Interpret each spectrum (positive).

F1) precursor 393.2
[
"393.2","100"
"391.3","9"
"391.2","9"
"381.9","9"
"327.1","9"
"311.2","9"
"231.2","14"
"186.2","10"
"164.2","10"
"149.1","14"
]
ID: Tentative composition C20H29N2O6+. This spectrum alone may not be enough to confirm it. Retention time: 980 s.

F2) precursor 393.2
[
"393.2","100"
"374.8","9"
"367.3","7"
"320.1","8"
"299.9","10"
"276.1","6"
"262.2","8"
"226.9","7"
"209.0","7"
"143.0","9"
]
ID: Tentative composition C25H29O4+. A better scan would help confirm this. Retention time: 1039 s.

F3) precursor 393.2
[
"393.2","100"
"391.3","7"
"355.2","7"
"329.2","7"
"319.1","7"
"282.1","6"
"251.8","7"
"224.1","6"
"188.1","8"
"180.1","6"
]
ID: Tentative composition C25H29O4+. A better scan would help confirm this. Retention time: 1040 s.

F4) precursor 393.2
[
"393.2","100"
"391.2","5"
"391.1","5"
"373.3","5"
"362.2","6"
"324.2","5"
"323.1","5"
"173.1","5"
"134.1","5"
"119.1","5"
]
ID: Tentative composition C25H29O4+. A better scan would help confirm this. Retention time: 1041 s.

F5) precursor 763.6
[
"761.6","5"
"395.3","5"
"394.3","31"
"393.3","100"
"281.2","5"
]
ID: Tentative composition C41H84N2O8P+. Retention time: 1054 s.

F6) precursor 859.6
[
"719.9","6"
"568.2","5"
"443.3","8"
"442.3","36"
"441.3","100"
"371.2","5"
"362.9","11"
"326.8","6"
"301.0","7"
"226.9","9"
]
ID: Tentative composition C52H84NaO8+. A better scan would help confirm this. Retention time: 1173 s.

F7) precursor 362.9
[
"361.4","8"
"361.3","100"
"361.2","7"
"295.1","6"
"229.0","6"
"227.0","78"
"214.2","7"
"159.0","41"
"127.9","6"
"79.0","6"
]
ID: Reads as inorganic or metal-containing ion. A better scan would help confirm this. Retention time: 1174 s.

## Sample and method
Species: Peltigera hymenina (lichen)
MS platform: maXis
This injection: method: UHPLC C18, Maxis Q-TOF, positive ESI; extract: 50:50 acetonitrile/water; material: lichen surface scrape
Title: Peltigera sp Lichen Average Surface Scrape
